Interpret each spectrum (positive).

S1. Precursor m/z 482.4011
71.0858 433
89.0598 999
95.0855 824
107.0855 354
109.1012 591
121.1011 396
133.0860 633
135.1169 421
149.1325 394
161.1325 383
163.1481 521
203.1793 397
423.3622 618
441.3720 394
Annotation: Ion formula probably C25H56NO7+. Likely class: Organooxygen compounds. A better scan would help confirm this. Confidence 0.87. Eluted at 5.5 min.
Fragment ions: 71.0858 = C5H11+; 95.0855 = C7H11+; 107.0855 = C8H11+; 109.1012 = C8H13+; 135.1169 = C10H15+; 149.1325 = C11H17+; 161.1325 = C12H17+; 163.1481 = C12H19+; 203.1793 = C15H23+

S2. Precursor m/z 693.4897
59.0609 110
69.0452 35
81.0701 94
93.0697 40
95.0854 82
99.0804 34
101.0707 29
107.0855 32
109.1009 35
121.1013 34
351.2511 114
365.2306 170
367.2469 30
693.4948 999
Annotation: Small ions: 109.1009 C8H13+, 107.0855 C8H11+, 101.0707 C4H9N2O+, 95.0854 C7H11+, 93.0697 C7H9+, 81.0701 C6H9+, 69.0452 C3H5N2+, 59.0609 C2H7N2+. No confident formula. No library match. Eluted at 5.5 min.

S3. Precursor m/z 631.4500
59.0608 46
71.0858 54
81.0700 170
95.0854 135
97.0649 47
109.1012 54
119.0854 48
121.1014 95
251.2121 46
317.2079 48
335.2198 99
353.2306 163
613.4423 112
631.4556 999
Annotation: Ion formula probably C36H64NaO7+. A better scan would help confirm this. Confidence 0.61. Eluted at 5.5 min.
Fragment ions: 71.0858 = C5H11+; 81.0700 = C6H9+; 95.0854 = C7H11+; 97.0649 = C6H9O+; 109.1012 = C8H13+; 119.0854 = C9H11+; 317.2079 = C18H30NaO3+; 613.4423 = C36H62NaO6+ (H2O lost); 631.4556 = precursor

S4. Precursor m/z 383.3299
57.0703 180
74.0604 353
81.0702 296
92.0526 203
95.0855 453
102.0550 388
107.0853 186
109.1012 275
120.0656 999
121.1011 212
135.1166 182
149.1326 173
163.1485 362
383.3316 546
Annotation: Ion formula C27H43O+; adduct and structure open. Confidence 0.99. Eluted at 5.5 min.
Fragment ions: 57.0703 = C4H9+; 81.0702 = C6H9+; 95.0855 = C7H11+; 107.0853 = C8H11+; 109.1012 = C8H13+; 135.1166 = C10H15+; 149.1326 = C11H17+; 163.1485 = C12H19+; 383.3316 = precursor

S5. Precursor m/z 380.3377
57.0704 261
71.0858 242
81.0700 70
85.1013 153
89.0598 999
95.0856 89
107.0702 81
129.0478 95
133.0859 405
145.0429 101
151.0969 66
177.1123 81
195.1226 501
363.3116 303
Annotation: [M+NH4]+ of C20H42O5; probably 3,6,9,12-Tetraoxatetracosan-1-ol, CCCCCCCCCCCCOCCOCCOCCOCCO or a near isomer. Confidence 0.78. Eluted at 5.5 min.
Chance of each structure for C20H42O5 [M+NH4]+: 3,6,9,12-Tetraoxatetracosan-1-ol, CCCCCCCCCCCCOCCOCCOCCOCCO, p=78%; 2-[2-[2-[2-(3-methylundecoxy)ethoxy]ethoxy]ethoxy]ethanol, CCCCCCCCC(C)CCOCCOCCOCCOCCO, p=6%; none of these, p=16%
Fragment ions: 57.0704 = C4H9+; 71.0858 = C5H11+; 81.0700 = C6H9+; 85.1013 = C6H13+; 95.0856 = C7H11+; 107.0702 = C4H11O3+; 151.0969 = C6H15O4+; 195.1226 = C8H19O5+ (C12H27N lost); 363.3116 = C20H43O5+ (NH3 lost)

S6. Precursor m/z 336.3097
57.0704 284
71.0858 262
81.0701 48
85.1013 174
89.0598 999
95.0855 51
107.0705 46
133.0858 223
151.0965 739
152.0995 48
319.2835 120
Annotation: [M+NH4]+ of C18H38O4; probably Triethylene Glycol Monododecyl Ether, CCCCCCCCCCCCOCCOCCOCCO or a near isomer. Confidence 0.79. Eluted at 5.5 min.
Chance of each structure for C18H38O4 [M+NH4]+: Triethylene Glycol Monododecyl Ether, CCCCCCCCCCCCOCCOCCOCCO, p=79%; 2-[2-[2-(10-methylundecoxy)ethoxy]ethoxy]ethanol, CC(C)CCCCCCCCCOCCOCCOCCO, p=3%; none of these, p=18%
Fragment ions: 57.0704 = C4H9+; 71.0858 = C5H11+; 81.0701 = C6H9+; 85.1013 = C6H13+; 95.0855 = C7H11+; 107.0705 = C4H11O3+; 151.0965 = C6H15O4+ (C12H27N lost); 319.2835 = C18H39O4+ (NH3 lost)

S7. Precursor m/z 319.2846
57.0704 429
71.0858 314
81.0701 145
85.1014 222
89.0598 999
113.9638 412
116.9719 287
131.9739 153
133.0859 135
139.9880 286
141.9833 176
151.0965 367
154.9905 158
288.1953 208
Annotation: [M+H]+ of C18H38O4; a weak lead is Triethylene Glycol Monododecyl Ether, CCCCCCCCCCCCOCCOCCOCCO or something close to it. Likely class: Organooxygen compounds. Confidence 0.67. Eluted at 5.5 min.
Chance of each structure for C18H38O4 [M+H]+: Triethylene Glycol Monododecyl Ether, CCCCCCCCCCCCOCCOCCOCCO, p=27%; none of these, p=73%
Fragment ions: 57.0704 = C4H9+; 71.0858 = C5H11+; 81.0701 = C6H9+; 85.1014 = C6H13+; 151.0965 = C6H15O4+ (C12H24 lost)

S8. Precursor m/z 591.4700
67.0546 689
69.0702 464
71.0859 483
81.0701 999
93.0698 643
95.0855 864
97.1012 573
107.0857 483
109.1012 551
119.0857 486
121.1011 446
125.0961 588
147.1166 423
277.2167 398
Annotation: Small ions: 147.1166 C11H15+, 119.0857 C9H11+, 109.1012 C8H13+, 107.0857 C8H11+, 97.1012 C7H13+, 95.0855 C7H11+, 93.0698 C7H9+, 81.0701 C6H9+, 71.0859 C5H11+, 69.0702 C5H9+, 67.0546 C5H7+. Tentative formulas, best first: C33H68O6P+ (score 0.13, explains 100%); C35H63N2O5+ (score 0.10, explains 100%). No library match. Eluted at 5.5 min.

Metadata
Organism or sample type: Mus musculus
MS platform: Q Exactive
Preparation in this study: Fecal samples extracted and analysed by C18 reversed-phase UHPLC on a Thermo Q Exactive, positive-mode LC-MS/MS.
Method: C18 RP UHPLC, Q Exactive, positive mode
Material: feces
Time: before sleep disruption
Medium: regular chow diet
Treatment: sleep disruption
Strain: C57BL/6N
Latitude and longitude as deposited: 42.06 N, 87.67 W
Data set: ONR MouseStudy
Keywords: Sleep Disruption
Repository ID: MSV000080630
